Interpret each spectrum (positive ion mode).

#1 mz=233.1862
strong (>30%): 170.1174 [C9H16NO2+ (C2H9NO lost)] 216.0849
medium (5-30%): 50.9559 142.9967 160.0229 192.8194
Assignment: Best ion formula, uncertain: C11H25N2O3+. Confidence 0.72. Retention 850 s. CE 30.
Structure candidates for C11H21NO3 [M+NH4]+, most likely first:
- 0.18 Ethyl 3-(N-butylacetamido)propionate, CCCCN(CCC(=O)OCC)C(C)=O
- 0.82 none of these

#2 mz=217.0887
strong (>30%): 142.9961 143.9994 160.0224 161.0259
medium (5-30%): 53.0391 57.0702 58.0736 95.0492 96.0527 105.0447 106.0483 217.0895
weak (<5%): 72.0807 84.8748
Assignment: Likely magnesium adduct ion: MgC4H16N3O4Na+. Confidence 0.55. Retention 851 s. CE 30.

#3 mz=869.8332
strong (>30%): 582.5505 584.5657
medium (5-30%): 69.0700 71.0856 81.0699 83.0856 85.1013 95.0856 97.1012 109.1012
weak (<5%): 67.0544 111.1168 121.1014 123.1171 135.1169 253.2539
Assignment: Small ions: 109.1012 C8H13+, 97.1012 C7H13+, 95.0856 C7H11+, 85.1013 C6H13+, 83.0856 C6H11+, 81.0699 C6H9+, 71.0856 C5H11+, 69.0700 C5H9+. Retention 851 s. CE 30.

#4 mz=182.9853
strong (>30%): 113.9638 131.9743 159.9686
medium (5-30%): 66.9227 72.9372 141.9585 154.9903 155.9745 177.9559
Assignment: Reads as inorganic or metal-containing ion. Confidence 0.80. Retention 852 s. CE 30.

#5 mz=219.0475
strong (>30%): 95.0493 [C6H7O+ (C6H4OS lost)] 105.0450 141.0006 [C6H5O2S+ (C6H6 lost)] 219.0477 [C12H11O2S+ precursor]
medium (5-30%): 53.0390 [C4H5+ (C8H6O2S lost)]
weak (<5%): 77.0387 118.9339 159.0122
Assignment: [M+H]+ of C12H10O2S, probably Diphenylsulfone, O=S(=O)(c1ccccc1)c1ccccc1. Class: Benzene and substituted derivatives. Confidence 0.90. Retention 853 s. CE 30.
Structure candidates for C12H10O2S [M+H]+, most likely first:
- 0.90 Diphenylsulfone, O=S(=O)(c1ccccc1)c1ccccc1
- 0.10 none of these

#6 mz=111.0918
strong (>30%): 111.0918 [C6H11N2+ precursor]
medium (5-30%): 70.0652 [C4H8N+ (C2H3N lost)]
weak (<5%): 91.0191
Assignment: The ion is C6H11N2+. This scan alone may not settle the call. Confidence 0.98. Retention 853 s. CE 30.

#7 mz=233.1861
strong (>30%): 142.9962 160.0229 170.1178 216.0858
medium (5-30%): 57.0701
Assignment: Best ion formula, uncertain: C11H25N2O3+. Some main peaks are unassigned, so the spectrum may be mixed. Retention 853 s. CE 30.

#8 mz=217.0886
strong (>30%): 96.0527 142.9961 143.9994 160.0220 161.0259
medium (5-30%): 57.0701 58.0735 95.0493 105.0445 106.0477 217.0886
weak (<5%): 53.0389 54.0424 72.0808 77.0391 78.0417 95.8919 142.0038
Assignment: Likely magnesium adduct ion: MgC4H16N3O4Na+. Confidence 0.55. Retention 854 s. CE 30.

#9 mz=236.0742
strong (>30%): 141.0002 [C6H5O2S+ (C6H9N lost)] 219.0483 [C12H11O2S+ (NH3 lost)]
medium (5-30%): 151.1674 185.2199
Assignment: Best ion formula, uncertain: C12H14NO2S+. Confidence 0.89. Retention 854 s. CE 30.

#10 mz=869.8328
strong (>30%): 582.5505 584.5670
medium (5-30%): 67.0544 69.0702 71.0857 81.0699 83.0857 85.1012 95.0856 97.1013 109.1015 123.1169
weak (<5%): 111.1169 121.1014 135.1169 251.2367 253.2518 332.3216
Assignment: Small ions: 123.1169 C9H15+, 109.1015 C8H13+, 97.1013 C7H13+, 95.0856 C7H11+, 85.1012 C6H13+, 83.0857 C6H11+, 81.0699 C6H9+, 71.0857 C5H11+, 69.0702 C5H9+, 67.0544 C5H7+. Retention 854 s. CE 30.

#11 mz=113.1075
strong (>30%): 70.0653 [C4H8N+ (C2H5N lost)] 96.0810 [C6H10N+ (NH3 lost)] 113.1073 [C6H13N2+ precursor]
weak (<5%): 104.0919
Assignment: Likely formula C6H12N2 ([M+H]+, ion C6H13N2+). Confidence 0.88. Retention 856 s. CE 30.

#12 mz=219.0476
strong (>30%): 95.0493 [C6H7O+ (C6H4OS lost)] 105.0450 141.0005 [C6H5O2S+ (C6H6 lost)] 219.0478 [C12H11O2S+ precursor]
medium (5-30%): 53.0390 [C4H5+ (C8H6O2S lost)]
weak (<5%): 77.0387 [C6H5+ phenyl] 123.0907 160.8933
Assignment: [M+H]+ of C12H10O2S, probably Diphenylsulfone, O=S(=O)(c1ccccc1)c1ccccc1. Confidence 0.90. Retention 856 s. CE 30.
Structure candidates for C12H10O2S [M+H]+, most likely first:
- 0.90 Diphenylsulfone, O=S(=O)(c1ccccc1)c1ccccc1
- 0.10 none of these

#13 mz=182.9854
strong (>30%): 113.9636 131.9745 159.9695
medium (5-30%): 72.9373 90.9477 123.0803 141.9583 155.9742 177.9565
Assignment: Reads as inorganic or metal-containing ion. Confidence 0.80. Retention 856 s. CE 30.

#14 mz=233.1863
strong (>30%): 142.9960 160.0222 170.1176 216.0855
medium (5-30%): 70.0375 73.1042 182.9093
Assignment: Best ion formula, uncertain: C11H25N2O3+. Some main peaks are unassigned, so the spectrum may be mixed. The spectrum may be mixed. Retention 857 s. CE 30.

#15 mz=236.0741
strong (>30%): 141.0009 [C6H5O2S+ (C6H9N lost)] 217.2346 219.0478 [C12H11O2S+ (NH3 lost)]
medium (5-30%): 68.9003 83.0903 215.1928 223.9942
Assignment: [M+NH4]+ of C12H10O2S, probably Diphenylsulfone, O=S(=O)(c1ccccc1)c1ccccc1. Confidence 0.74. Retention 857 s. CE 30.
Structure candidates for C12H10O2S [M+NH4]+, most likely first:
- 0.74 Diphenylsulfone, O=S(=O)(c1ccccc1)c1ccccc1
- 0.26 none of these

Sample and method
Organism: Arabidopsis thaliana
Instrument: Thermo Q Exactive HF hybrid Orbitrap
Sample: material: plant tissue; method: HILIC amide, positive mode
Project: Arabidopsis Nit1 knockout metabolomics
